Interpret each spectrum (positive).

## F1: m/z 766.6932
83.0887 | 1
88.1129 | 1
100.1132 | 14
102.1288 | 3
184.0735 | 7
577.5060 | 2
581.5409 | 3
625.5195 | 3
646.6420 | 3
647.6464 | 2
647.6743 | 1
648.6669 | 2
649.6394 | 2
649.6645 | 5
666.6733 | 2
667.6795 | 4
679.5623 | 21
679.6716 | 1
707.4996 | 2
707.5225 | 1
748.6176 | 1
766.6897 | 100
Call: Low-mass fragments fit 102.1288 C6H16N+, 100.1132 C6H14N+, 88.1129 C5H14N+. It comes off at 9.1 min.

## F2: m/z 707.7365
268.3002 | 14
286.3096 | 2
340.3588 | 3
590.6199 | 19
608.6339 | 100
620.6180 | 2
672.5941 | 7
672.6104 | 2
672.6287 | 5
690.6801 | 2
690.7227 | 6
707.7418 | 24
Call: Tentative formulas, best first: C46H95N2O2+ (51% of fragment height). It comes off at 8.8 min.

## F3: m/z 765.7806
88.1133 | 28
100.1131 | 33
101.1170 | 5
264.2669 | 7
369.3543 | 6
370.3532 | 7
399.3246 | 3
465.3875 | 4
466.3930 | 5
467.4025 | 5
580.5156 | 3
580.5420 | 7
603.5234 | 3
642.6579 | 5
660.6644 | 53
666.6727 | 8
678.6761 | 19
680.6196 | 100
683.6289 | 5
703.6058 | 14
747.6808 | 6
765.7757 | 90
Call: Low-mass fragments fit 100.1131 C6H14N+, 88.1133 C5H14N+. It comes off at 9.2 min.

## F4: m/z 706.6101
147.1170 | 2
161.1313 | 17
175.1456 | 3
184.0716 | 18
201.1576 | 7
243.2076 | 8
303.2422 | 15
367.3241 | 18 (C26H41N+•)
367.3383 | 7 (C27H43+)
369.3507 | 100 (C27H45+)
641.6175 | 22
641.6568 | 3
671.5792 | 99 (C47H75O2+)
686.6443 | 10
688.6674 | 10
688.6924 | 14
706.6053 | 19
Call: Likely the lipid CE 20:4;O (C47H76O3, [M+NH4]+). It comes off at 9.2 min.

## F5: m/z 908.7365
88.0775 | 1
88.1130 | 1
184.0747 | 1
339.2939 | 1
573.4853 | 4 (C37H65O4+)
573.5106 | 1
589.4642 | 1 (C40H61O3+)
595.4673 | 1
597.4883 | 24 (C39H65O4+)
599.5010 | 18 (C39H67O4+)
601.5159 | 11 (C39H69O4+)
603.5491 | 1
609.4645 | 2
611.4606 | 2
621.4819 | 1
621.5095 | 1 (C38H69O6+)
623.5056 | 1 (C41H67O4+)
649.5185 | 3 (C43H69O4+)
813.3462 | 1
873.7010 | 2 (C57H93O6+)
891.7024 | 9 (C57H95O7+)
908.7368 | 100 (C57H98NO7+ precursor)
Call: Likely formula C57H94O7 ([M+NH4]+, ion C57H98NO7+). Class: Glycerolipids. It comes off at 9.4 min.

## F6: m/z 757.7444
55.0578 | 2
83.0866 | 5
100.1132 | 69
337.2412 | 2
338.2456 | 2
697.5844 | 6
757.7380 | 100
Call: Low-mass fragments fit 100.1132 C6H14N+, 83.0866 C6H11+. It comes off at 9.2 min.

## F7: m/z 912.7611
184.0730 | 1
261.2173 | 1
277.2128 | 1
279.2291 | 1
575.5016 | 2 (C37H67O4+)
577.5195 | 2 (C37H69O4+)
589.4781 | 2
593.4564 | 1
597.4909 | 1 (C39H65O4+)
599.5031 | 17 (C39H67O4+)
601.5174 | 8 (C39H69O4+)
613.4840 | 15 (C39H65O5+)
615.4973 | 27 (C39H67O5+)
617.5145 | 10 (C39H69O5+)
625.5125 | 1
639.4908 | 1
824.6490 | 1
877.7281 | 7 (C57H97O6+)
895.7396 | 25 (C57H99O7+)
912.7621 | 100 (C57H102NO7+ precursor)
Call: Best ion formula, uncertain: C57H102NO7+. It comes off at 9.1 min.

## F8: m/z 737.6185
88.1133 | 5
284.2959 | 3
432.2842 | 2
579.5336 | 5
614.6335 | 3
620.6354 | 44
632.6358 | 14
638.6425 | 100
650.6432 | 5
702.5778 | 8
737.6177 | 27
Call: Composition C47H81N2O4+; not identified further. Another ion of the same compound would help confirm this. Much of the strong signal is not assigned to this ion. It comes off at 8.8 min.

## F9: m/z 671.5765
121.1019 | 7 (C9H13+)
147.1162 | 4
149.1324 | 5 (C11H17+)
161.1323 | 8 (C12H17+)
259.2455 | 3
287.2719 | 3
303.2457 | 19
313.2742 | 5
314.2793 | 5
367.3334 | 11
367.3641 | 8
369.3537 | 100 (C27H45+)
636.5833 | 18
636.6221 | 20
669.4357 | 10
671.5677 | 20
671.5861 | 70
Call: A weak lead: CE 20:5, C47H74O2, [M+H]+. This scan alone may not settle the call. It comes off at 9.2 min.

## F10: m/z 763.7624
184.0723 | 4
264.2685 | 7 (C18H34N+)
278.2824 | 6
292.3011 | 2
616.6376 | 2
628.6389 | 8
646.6495 | 100 (C43H84NO2+)
664.6599 | 35 (C43H86NO3+)
763.7646 | 35 (C49H99N2O3+ precursor)
Call: Likely formula C49H95NO3 ([M+NH4]+, ion C49H99N2O3+). It comes off at 9.0 min.

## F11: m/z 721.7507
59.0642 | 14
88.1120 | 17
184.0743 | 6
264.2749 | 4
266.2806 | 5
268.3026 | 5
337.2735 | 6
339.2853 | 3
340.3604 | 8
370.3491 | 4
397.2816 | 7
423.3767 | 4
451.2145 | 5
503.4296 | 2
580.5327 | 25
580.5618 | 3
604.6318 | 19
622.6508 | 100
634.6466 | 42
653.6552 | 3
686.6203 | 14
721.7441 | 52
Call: Tentative formulas, best first: C47H97N2O2+ (45% of fragment height). Low-mass fragments fit 88.1120 C5H14N+. It comes off at 9.0 min.

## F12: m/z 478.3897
88.0760 | 16 (C4H10NO+)
88.1130 | 100 (C5H14N+)
478.3878 | 85 (C29H52NO4+ precursor)
Call: Best ion formula, uncertain: C29H52NO4+. This scan alone may not settle the call. It comes off at 8.8 min.

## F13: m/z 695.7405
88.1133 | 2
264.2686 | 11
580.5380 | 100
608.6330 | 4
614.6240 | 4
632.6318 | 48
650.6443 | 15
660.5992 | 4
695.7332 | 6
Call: Likely inorganic or metal-containing ion. It comes off at 8.9 min.

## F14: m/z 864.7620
243.2098 | 1
261.2234 | 5 (C18H29O+)
313.2750 | 3 (C19H37O3+)
547.4677 | 4
549.4900 | 8 (C35H65O4+)
550.4888 | 5
551.5035 | 28 (C35H67O4+)
564.4757 | 2
565.4743 | 5 (C34H63NO5+•)
573.4891 | 40
575.5028 | 16 (C37H67O4+)
577.5225 | 5 (C37H69O4+)
591.5023 | 3 (C37H67O5+)
593.5108 | 2 (C37H69O5+)
603.5354 | 1
618.5173 | 3
619.5186 | 4
811.7150 | 8 (C53H95O5+)
829.7292 | 46 (C53H97O6+)
847.6949 | 2
847.7402 | 8 (C53H99O7+)
864.7595 | 100 (C53H102NO7+ precursor)
Call: Likely formula C53H98O7 ([M+NH4]+, ion C53H102NO7+). Class: Glycerolipids. It comes off at 9.2 min.

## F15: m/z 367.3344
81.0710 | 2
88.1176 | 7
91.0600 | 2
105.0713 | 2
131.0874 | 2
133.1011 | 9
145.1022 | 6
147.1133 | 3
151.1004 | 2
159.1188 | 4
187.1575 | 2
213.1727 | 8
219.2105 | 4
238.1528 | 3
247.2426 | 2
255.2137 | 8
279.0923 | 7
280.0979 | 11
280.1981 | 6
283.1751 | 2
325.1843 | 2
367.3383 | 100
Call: Best ion formula, uncertain: C27H43+. This scan alone may not settle the call. It comes off at 9.2 min.

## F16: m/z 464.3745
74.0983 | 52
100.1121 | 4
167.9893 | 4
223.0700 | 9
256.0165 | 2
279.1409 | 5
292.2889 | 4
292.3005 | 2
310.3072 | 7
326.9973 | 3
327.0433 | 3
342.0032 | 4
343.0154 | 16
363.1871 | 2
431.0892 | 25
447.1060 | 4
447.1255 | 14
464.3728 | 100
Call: Best ion formula, uncertain: C28H50NO4+. This scan alone may not settle the call. It comes off at 8.8 min.

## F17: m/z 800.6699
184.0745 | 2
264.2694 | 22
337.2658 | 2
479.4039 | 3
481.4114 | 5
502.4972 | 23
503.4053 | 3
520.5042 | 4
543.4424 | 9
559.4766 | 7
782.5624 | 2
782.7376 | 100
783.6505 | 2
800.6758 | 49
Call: Best ion formula, uncertain: C50H88NO6+. What was isolated is the M+2 isotope of that ion. It comes off at 9.4 min.

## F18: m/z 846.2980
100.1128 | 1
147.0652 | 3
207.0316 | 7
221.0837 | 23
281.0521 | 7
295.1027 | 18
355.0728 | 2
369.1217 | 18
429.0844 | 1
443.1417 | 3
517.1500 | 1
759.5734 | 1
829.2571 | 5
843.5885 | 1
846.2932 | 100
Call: Likely siloxane background ion. It comes off at 9.3 min.

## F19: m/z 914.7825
267.2085 | 3
285.2201 | 4
337.2751 | 7 (C21H37O3+)
577.5106 | 4
591.4973 | 4
593.4505 | 4
595.4705 | 60
597.4866 | 4
599.5012 | 7 (C39H67O4+)
601.5178 | 52 (C39H69O4+)
603.5322 | 21 (C39H71O4+)
615.4977 | 100 (C39H67O5+)
617.4520 | 5
617.5118 | 57 (C39H69O5+)
619.4669 | 11
621.4858 | 24
879.7434 | 11 (C57H99O6+)
897.7497 | 88 (C57H101O7+)
Call: Best ion formula, uncertain: C57H104NO7+. It comes off at 9.4 min.

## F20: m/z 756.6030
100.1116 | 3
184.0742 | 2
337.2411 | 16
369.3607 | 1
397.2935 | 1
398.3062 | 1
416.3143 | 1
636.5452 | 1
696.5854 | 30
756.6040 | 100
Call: Losses from the precursor: C2H4O2 to 696.5854. Low-mass fragments fit 100.1116 C6H14N+. It comes off at 9.2 min.

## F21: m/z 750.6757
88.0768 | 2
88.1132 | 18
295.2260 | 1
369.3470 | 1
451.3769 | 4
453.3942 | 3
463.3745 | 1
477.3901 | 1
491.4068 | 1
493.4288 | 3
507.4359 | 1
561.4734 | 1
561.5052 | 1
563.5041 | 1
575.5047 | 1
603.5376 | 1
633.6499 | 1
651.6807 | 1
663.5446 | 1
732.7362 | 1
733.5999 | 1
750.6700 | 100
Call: Low-mass fragments fit 88.1132 C5H14N+, 88.0768 C4H10NO+. It comes off at 9.4 min.

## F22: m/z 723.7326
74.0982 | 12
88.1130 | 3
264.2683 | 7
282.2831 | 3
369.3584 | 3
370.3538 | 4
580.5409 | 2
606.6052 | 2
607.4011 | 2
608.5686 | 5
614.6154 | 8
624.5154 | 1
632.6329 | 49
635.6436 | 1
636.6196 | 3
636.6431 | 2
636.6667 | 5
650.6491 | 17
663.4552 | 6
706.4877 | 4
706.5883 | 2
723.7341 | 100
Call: Tentative formulas, best first: C46H95N2O3+ (43% of fragment height). Low-mass fragments fit 88.1130 C5H14N+. It comes off at 8.9 min.

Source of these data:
Organism: Homo sapiens
Sample: treatment: rest; clinical group: scleroderma with PAH; method: reversed-phase LC-MS, positive mode, QTOF; material: plasma
Dataset: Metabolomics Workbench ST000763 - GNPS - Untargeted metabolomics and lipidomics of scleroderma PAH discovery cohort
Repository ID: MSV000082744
